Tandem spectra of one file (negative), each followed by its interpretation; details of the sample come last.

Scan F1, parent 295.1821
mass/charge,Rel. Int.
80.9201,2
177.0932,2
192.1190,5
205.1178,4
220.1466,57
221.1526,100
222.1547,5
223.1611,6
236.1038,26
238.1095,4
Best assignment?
Ion formula C17H25O4-; adduct and structure open. What was isolated is the M+2 isotope of that ion. Observed at 58 s.

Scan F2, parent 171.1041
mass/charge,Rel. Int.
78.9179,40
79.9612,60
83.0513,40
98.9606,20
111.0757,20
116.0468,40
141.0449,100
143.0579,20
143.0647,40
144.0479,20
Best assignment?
Ion formula C9H15O3-; adduct and structure open. This scan alone may not settle the call. Much of the strong signal is not assigned to this ion. The spectrum may be mixed. Observed at 60 s.

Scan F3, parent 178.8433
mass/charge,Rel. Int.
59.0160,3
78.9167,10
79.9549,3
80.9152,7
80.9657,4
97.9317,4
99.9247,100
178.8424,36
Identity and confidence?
Likely inorganic or metal-containing ion. Observed at 60 s.

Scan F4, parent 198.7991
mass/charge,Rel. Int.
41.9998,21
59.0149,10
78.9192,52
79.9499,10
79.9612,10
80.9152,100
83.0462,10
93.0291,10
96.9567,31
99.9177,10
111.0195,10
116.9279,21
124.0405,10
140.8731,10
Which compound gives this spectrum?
No confident formula. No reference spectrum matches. The spectrum may be mixed. Observed at 64 s.

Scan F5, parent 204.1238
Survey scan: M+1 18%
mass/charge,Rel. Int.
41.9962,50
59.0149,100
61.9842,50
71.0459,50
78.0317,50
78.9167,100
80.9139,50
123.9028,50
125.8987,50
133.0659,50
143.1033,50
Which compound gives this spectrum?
Ion formula probably C9H18NO4-. This scan alone may not settle the call. Much of the strong signal is not assigned to this ion. Observed at 64 s.

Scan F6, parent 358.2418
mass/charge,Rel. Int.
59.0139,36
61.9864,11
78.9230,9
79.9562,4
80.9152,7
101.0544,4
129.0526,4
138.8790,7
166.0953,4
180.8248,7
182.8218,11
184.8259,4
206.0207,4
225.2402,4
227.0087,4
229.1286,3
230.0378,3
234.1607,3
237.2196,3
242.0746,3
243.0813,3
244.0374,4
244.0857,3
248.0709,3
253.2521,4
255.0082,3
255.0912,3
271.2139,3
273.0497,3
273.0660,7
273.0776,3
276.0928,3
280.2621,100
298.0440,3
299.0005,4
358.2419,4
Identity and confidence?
Ion formula probably C19H36NO3S-. The spectrum may be mixed. Observed at 70 s.

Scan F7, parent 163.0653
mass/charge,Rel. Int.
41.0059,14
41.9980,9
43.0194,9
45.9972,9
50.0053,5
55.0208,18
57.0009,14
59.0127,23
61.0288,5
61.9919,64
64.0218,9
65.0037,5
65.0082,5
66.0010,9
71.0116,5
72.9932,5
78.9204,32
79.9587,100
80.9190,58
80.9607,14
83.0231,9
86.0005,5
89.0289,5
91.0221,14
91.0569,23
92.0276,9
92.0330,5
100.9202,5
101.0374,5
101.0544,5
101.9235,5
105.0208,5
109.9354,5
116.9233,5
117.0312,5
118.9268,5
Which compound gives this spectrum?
Low-mass fragments fit 43.0194 C2H3O-. No confident formula. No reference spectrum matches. The spectrum may be mixed. Observed at 71 s.

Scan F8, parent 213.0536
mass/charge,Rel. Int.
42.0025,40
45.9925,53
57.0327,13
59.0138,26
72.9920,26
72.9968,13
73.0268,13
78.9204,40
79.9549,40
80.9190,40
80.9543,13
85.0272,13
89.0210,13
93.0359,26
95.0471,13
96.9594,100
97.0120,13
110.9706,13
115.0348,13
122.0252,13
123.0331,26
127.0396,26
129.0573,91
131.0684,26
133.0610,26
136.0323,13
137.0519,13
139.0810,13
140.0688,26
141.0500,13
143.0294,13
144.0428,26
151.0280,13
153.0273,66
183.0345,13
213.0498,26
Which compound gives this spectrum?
Low-mass fragments fit 72.9920 C2HO3-, 59.0138 C2H3O2-. No confident formula. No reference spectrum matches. The spectrum may be mixed. Observed at 72 s.

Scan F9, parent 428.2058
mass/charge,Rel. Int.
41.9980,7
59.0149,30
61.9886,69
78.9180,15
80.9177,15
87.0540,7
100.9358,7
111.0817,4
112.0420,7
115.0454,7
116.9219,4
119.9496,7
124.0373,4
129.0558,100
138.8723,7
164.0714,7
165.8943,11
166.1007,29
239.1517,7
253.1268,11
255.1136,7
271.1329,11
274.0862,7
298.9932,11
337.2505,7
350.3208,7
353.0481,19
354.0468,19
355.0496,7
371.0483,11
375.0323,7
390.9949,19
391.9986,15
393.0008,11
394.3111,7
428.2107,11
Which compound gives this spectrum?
Low-mass fragments fit 59.0149 C2H3O2-. Candidate ion formulas, none certain: C17H35NO9P-, score 0.13; C24H30NO6-, score 0.13. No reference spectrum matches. The spectrum may be mixed. Observed at 75 s.

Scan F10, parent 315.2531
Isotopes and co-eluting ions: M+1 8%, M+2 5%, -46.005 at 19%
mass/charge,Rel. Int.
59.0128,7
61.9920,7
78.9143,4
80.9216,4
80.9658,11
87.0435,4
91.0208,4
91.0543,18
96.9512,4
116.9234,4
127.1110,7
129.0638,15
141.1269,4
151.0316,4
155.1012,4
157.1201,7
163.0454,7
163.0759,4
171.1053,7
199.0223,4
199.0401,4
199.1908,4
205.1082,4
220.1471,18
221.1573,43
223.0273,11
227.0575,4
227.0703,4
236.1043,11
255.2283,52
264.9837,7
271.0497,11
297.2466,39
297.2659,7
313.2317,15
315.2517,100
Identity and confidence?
Ion formula probably C18H35O4-. This scan alone may not settle the call. Much of the strong signal is not assigned to this ion. Observed at 76 s.

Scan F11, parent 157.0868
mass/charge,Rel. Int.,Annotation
41.0014,3,
41.9998,5,
59.0138,100,C2H3O2- (C6H10O lost)
61.0167,3,
69.0351,3,
75.0093,3,
79.9574,6,
93.0372,3,
96.9608,3,
111.0787,3,
What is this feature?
Ion formula probably C8H13O3-. This ion alone may not settle the call. Observed at 78 s.

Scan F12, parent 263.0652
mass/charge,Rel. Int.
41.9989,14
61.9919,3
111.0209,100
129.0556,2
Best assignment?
Candidate ion formulas, none certain: C10H10F3N2O3-, score 0.30. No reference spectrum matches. Observed at 80 s.

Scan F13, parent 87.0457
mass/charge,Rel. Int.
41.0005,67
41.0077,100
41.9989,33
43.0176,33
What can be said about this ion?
Ion formula probably C4H7O2-. Much of the strong signal is not assigned to this ion. Observed at 81 s.

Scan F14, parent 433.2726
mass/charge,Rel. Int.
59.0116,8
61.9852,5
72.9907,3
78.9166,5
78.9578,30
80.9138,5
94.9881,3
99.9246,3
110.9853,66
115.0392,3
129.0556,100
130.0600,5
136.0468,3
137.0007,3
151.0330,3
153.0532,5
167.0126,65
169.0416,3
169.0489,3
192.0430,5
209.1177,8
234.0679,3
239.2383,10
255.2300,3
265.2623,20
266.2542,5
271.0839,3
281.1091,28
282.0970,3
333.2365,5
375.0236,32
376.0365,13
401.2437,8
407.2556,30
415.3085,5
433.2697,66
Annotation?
Candidate ion formulas, none certain: C22H42O6P-, score 0.65. The first would be C22H43O6P as [M-H]-. Under C22H42O6P-: fragment formulas: 407.2556 C20H40O6P-, 401.2437 C21H38O5P-, 239.2383 C16H31O-, 209.1177 C12H17O3-, 129.0556 C6H9O3-, 110.9853 CH4O4P-, 78.9578 O3P-. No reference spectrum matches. The spectrum may be mixed. Observed at 82 s.

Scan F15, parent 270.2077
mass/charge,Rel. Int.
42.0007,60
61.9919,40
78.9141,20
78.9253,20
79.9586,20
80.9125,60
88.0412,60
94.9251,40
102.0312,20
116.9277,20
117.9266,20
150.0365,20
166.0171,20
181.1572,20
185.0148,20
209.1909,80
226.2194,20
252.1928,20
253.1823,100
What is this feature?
Ion formula probably C15H28NO3-. Much of the strong signal is not assigned to this ion. Observed at 83 s.

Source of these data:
Species: Homo sapiens
Instrument: ABI Sciex 6600 TripleTOF
Study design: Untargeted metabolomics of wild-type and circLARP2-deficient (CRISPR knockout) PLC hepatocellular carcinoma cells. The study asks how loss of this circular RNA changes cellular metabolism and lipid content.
Preparation in this study: Cells washed with PBS, extracted with cold methanol/acetonitrile (1:1), dried, redissolved in acetonitrile/water; HILIC (BEH Amide) with ammonium acetate/hydroxide and acetonitrile gradient; AB Sciex 6600 TripleTOF, positive and negative modes.
This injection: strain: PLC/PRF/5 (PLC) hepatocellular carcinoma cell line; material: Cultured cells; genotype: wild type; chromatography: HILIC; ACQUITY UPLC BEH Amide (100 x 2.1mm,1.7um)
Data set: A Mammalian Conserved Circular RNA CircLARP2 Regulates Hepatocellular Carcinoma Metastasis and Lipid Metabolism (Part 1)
